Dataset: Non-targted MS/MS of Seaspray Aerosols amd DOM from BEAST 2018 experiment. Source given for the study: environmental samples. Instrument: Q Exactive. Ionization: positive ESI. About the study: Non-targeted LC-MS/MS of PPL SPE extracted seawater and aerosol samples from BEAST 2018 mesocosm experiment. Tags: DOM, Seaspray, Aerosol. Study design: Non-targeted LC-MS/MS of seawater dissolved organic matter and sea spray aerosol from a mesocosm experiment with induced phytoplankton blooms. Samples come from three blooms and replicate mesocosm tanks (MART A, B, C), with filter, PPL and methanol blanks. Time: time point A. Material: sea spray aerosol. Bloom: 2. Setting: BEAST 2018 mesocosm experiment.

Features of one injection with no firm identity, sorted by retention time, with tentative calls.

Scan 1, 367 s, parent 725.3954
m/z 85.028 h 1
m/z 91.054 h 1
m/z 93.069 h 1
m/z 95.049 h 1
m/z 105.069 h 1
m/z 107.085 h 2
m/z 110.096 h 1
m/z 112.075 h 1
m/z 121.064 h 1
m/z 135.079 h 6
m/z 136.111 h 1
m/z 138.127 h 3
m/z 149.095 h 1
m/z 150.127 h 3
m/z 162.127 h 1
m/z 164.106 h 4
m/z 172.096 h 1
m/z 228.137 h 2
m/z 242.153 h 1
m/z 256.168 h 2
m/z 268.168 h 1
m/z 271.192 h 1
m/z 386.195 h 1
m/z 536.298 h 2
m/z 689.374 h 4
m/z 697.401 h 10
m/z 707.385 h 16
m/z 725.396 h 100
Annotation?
Precursor loses H2O to 707.385, CO to 697.401, 2 H2O to 689.374. Tentative formulas, best first: C40H57N2O10+ 0.73. The first would be C40H56N2O10 as [M+H]+. Assuming C40H57N2O10+: main product ions: 707.385 C40H55N2O9+, 697.401 C39H57N2O9+, 689.374 C40H53N2O8+, 536.298 C32H42NO6+, 268.168 C18H22NO+, 256.168 C17H22NO+, 242.153 C16H20NO+, 228.137 C15H18NO+, 172.096 C8H14NO3+, 164.106 C10H14NO+, 162.127 C11H16N+, 150.127 C10H16N+, 149.095 C10H13O+, 138.127 C9H16N+, 136.111 C9H14N+, 135.079 C9H11O+, 121.064 C8H9O+, 112.075 C6H10NO+, 110.096 C7H12N+, 107.085 C8H11+, 105.069 C8H9+, 95.049 C6H7O+, 93.069 C7H9+, 91.054 C7H7+, 85.028 C4H5O2+. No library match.

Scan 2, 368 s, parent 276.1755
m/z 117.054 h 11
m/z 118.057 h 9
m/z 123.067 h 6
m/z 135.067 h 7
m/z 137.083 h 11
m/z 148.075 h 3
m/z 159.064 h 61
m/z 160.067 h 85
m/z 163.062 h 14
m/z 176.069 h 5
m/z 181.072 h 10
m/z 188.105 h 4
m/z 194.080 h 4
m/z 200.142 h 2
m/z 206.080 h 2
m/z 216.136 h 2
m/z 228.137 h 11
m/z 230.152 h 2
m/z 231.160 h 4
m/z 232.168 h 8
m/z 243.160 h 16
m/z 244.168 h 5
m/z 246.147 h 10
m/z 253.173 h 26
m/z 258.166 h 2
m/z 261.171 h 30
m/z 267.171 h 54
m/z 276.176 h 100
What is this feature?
No formula scored well. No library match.

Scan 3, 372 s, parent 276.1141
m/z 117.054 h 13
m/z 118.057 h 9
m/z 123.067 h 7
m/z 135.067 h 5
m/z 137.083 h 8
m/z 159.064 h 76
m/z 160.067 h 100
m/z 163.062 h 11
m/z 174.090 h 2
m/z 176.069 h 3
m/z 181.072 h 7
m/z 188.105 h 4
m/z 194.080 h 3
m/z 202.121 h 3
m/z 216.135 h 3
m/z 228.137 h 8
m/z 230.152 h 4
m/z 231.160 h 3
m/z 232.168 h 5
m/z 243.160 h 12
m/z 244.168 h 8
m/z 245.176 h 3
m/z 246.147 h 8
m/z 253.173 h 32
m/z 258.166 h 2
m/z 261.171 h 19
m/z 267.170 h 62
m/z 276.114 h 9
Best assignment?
Low-mass fragments fit 117.054 C5H9O3+. No formula scored well. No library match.

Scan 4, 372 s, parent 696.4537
m/z 98.096 h 6 annotation C6H12N+
m/z 100.111 h 5 annotation C6H14N+
m/z 107.085 h 3
m/z 114.091 h 7 annotation C6H12NO+
m/z 119.085 h 4
m/z 124.111 h 2
m/z 148.074 h 5 annotation C9H10NO+
m/z 150.127 h 2
m/z 152.142 h 2
m/z 182.153 h 4 annotation C11H20NO+
m/z 209.163 h 4
m/z 210.147 h 11 annotation C12H20NO2+
m/z 222.184 h 2
m/z 244.205 h 4 annotation C17H26N+
m/z 262.215 h 3
m/z 279.241 h 3
m/z 284.163 h 2
m/z 345.253 h 2
m/z 409.282 h 7 annotation C26H37N2O2+
m/z 427.292 h 12 annotation C26H39N2O3+
m/z 445.304 h 3
m/z 536.347 h 2
m/z 554.359 h 2
m/z 624.412 h 2
m/z 642.422 h 13 annotation C40H56N3O4+ (loss of 3 H2O)
m/z 660.433 h 53 annotation C40H58N3O5+ (loss of 2 H2O)
m/z 678.443 h 100 annotation C40H60N3O6+ (loss of H2O)
m/z 696.455 h 100 annotation precursor
Annotation?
C40H62N3O7+; most likely C40H61N3O7 as [M+H]+. No structure assigned. Estimated probability 0.78.

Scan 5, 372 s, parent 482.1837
m/z 81.033 h 12 annotation C5H5O+
m/z 89.059 h 1
m/z 95.049 h 1
m/z 97.028 h 7 annotation C5H5O2+
m/z 99.043 h 2
m/z 100.111 h 1
m/z 103.038 h 3
m/z 109.028 h 100 annotation C6H5O2+
m/z 117.054 h 5 annotation C5H9O3+
m/z 127.038 h 47 annotation C6H7O3+
m/z 139.038 h 7 annotation C7H7O3+
m/z 145.048 h 1
m/z 159.064 h 3
m/z 169.048 h 29 annotation C8H9O4+
m/z 187.059 h 3
m/z 210.148 h 1
m/z 211.059 h 3
m/z 229.069 h 16 annotation C10H13O6+
m/z 271.080 h 1
m/z 289.089 h 3
m/z 331.099 h 2
Identity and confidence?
Tentatively CC(=O)OCC(CO)OC1OC(COC(C)=O)C(OC(C)=O)C(OC(C)=O)C1OC(C)=O or a related isomer (C19H28O13, [M+NH4]+). Estimated probability 0.52.

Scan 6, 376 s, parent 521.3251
m/z 98.975 h 3
m/z 99.043 h 4 annotation C5H7O2+
m/z 113.059 h 2
m/z 116.985 h 2
m/z 117.054 h 9 annotation C5H9O3+
m/z 134.995 h 2
m/z 159.064 h 83 annotation C7H11O4+
m/z 160.067 h 5
m/z 173.011 h 3
m/z 191.021 h 3
m/z 215.021 h 1
m/z 215.090 h 3
m/z 229.037 h 2
m/z 233.032 h 4
m/z 247.047 h 4
m/z 271.047 h 1
m/z 275.111 h 22 annotation C12H19O7+
m/z 276.114 h 2
m/z 289.057 h 12
m/z 307.068 h 3
m/z 313.057 h 2
m/z 331.068 h 7
m/z 373.078 h 16
m/z 374.082 h 2
m/z 391.089 h 2
m/z 433.099 h 18
m/z 434.102 h 3
m/z 521.326 h 100 annotation precursor
What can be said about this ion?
C24H50NaO10+; most likely C24H50O10 as [M+Na]+. No structure assigned. Another ion of the same compound would help confirm this. Estimated probability 0.80.

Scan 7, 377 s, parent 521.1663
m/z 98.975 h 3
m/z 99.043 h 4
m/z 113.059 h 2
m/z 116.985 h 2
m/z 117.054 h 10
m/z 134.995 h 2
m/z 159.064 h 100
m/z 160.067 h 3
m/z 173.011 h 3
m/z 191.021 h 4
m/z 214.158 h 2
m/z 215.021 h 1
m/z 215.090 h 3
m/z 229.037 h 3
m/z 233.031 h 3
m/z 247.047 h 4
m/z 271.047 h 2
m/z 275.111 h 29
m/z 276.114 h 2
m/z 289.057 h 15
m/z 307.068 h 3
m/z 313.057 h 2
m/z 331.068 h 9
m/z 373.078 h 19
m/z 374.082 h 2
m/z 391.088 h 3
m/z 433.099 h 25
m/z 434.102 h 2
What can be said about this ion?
Low-mass fragments fit 159.064 C7H11O4+, 117.054 C5H9O3+. No formula scored well. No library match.

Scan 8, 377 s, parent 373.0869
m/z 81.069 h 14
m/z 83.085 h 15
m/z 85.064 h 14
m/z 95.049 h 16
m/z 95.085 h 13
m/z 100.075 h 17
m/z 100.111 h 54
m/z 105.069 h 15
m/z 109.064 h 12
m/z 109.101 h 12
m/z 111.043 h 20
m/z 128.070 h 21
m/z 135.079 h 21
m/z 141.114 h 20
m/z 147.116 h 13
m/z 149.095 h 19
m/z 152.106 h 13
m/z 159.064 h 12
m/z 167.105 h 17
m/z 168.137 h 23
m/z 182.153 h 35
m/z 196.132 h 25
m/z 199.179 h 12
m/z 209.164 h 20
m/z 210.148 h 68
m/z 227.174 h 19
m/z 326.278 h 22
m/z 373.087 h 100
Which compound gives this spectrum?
Low-mass fragments fit 168.137 C10H18NO+, 159.064 C7H11O4+, 152.106 C9H14NO+, 149.095 C10H13O+, 147.116 C11H15+, 135.079 C9H11O+, 128.070 C6H10NO2+, 111.043 C6H7O2+, 109.101 C8H13+, 109.064 C7H9O+, 105.069 C8H9+, 100.111 C6H14N+, 100.075 C5H10NO+, 95.085 C7H11+, 95.049 C6H7O+, 85.064 C5H9O+, 83.085 C6H11+, 81.069 C6H9+. No formula scored well. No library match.
